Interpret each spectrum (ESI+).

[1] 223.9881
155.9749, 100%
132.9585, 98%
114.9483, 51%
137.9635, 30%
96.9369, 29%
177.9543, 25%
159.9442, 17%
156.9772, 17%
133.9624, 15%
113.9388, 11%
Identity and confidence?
Likely inorganic or metal-containing ion. Confidence 0.80. tR 12.1 min.

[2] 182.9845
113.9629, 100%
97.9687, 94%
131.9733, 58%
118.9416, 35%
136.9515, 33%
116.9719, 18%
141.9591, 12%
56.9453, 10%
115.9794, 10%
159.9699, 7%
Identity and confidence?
Likely inorganic or metal-containing ion. Confidence 0.80. tR 12.5 min.

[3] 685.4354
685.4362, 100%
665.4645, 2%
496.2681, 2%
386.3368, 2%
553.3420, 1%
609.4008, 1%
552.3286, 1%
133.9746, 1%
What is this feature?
Tentative composition C42H63NaO4P+. Class: Organic phosphoric acids and derivatives. This ion alone may not settle the call. Confidence 0.83. tR 11.3 min.
Peak formulas, by exact mass: 685.4362 = C42H63NaO4P+ precursor; 609.4008 = C36H59NaO4P+ (loss of C6H4); 496.2681 = C28H42NaO4P+•

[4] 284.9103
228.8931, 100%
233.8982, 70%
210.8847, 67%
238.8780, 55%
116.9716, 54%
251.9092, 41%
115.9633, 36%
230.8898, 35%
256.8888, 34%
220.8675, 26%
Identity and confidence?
Likely inorganic or metal-containing ion. Confidence 0.80. tR 10.4 min.

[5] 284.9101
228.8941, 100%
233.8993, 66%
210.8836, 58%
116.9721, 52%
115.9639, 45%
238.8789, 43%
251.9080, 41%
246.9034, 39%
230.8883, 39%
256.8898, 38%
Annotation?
Likely inorganic or metal-containing ion. Confidence 0.80. tR 11.0 min.

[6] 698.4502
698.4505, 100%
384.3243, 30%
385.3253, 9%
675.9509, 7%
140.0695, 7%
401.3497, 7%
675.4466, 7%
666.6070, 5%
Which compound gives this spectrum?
Likely siloxane background ion. A better scan would help confirm this. Confidence 0.93. tR 9.5 min.

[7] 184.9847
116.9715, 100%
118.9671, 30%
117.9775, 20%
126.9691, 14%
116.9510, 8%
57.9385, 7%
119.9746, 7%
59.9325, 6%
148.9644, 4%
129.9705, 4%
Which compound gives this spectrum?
Likely inorganic or metal-containing ion. Confidence 0.80. tR 11.6 min.

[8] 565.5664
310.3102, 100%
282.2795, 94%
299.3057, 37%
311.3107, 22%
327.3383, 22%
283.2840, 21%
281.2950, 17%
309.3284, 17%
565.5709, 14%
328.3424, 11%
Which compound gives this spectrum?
[M+H]+ of C36H72N2O2; probably N-[2-(hexadecanoylamino)ethyl]octadecanamide, CCCCCCCCCCCCCCCCCC(=O)NCCNC(=O)CCCCCCCCCCCCCCC or a near isomer. Class: Fatty Acyls. Confidence 0.73. tR 9.3 min.
Ranked candidates for C36H72N2O2 [M+H]+: 0.73 N-[2-(hexadecanoylamino)ethyl]octadecanamide, CCCCCCCCCCCCCCCCCC(=O)NCCNC(=O)CCCCCCCCCCCCCCC; 0.27 not listed
Peak formulas, by exact mass: 565.5709 = C36H73N2O2+ precursor; 327.3383 = C20H43N2O+; 310.3102 = C20H40NO+; 299.3057 = C18H39N2O+; 282.2795 = C18H36NO+; 281.2950 = C18H37N2+

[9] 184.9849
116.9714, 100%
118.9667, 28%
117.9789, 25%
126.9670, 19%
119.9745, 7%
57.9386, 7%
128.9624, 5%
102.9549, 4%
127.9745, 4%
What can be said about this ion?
Likely inorganic or metal-containing ion. Confidence 0.80. tR 12.2 min.

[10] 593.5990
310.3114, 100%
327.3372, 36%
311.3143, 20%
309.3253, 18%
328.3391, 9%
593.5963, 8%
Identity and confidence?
[M+H]+ of C38H76N2O2; probably CCCCCCCCCCCCCCCCCC(=O)NCCNC(=O)CCCCCCCCCCCCCCCCC or a near isomer. Class: Fatty Acyls. Confidence 0.75. tR 11.5 min.
Ranked candidates for C38H76N2O2 [M+H]+: 0.75 CCCCCCCCCCCCCCCCCC(=O)NCCNC(=O)CCCCCCCCCCCCCCCCC; 0.25 not listed
Peak formulas, by exact mass: 593.5963 = C38H77N2O2+ precursor; 327.3372 = C20H43N2O+; 310.3114 = C20H40NO+; 309.3253 = C20H41N2+

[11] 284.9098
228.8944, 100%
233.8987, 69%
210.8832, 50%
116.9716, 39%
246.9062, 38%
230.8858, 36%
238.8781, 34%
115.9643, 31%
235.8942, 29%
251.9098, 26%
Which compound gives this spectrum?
Likely inorganic or metal-containing ion. Confidence 0.80. tR 11.5 min.

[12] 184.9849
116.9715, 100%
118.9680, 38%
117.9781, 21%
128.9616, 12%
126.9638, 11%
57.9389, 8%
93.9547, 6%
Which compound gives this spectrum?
Likely inorganic or metal-containing ion. Confidence 0.80. tR 11.0 min.

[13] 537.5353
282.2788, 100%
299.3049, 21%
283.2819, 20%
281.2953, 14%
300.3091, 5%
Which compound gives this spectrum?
Tentatively N-[2-(hexadecanoylamino)ethyl]hexadecanamide, CCCCCCCCCCCCCCCC(=O)NCCNC(=O)CCCCCCCCCCCCCCC or a related isomer (C34H68N2O2, [M+H]+). Class: Fatty Acyls. Confidence 0.66. tR 11.3 min.
Ranked candidates for C34H68N2O2 [M+H]+: 0.66 N-[2-(hexadecanoylamino)ethyl]hexadecanamide, CCCCCCCCCCCCCCCC(=O)NCCNC(=O)CCCCCCCCCCCCCCC; 0.34 not listed
Peak formulas, by exact mass: 299.3049 = C18H39N2O+; 282.2788 = C18H36NO+; 281.2953 = C18H37N2+

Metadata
Sample origin: Leptospira
Mass spectrometer: maXis
Run details: medium: minimal medium; strain: Manilae; method: C18 LC-MS/MS positive mode, maXis
Dataset: Leptospira-media-test
Tags: Leptospira media
Accession: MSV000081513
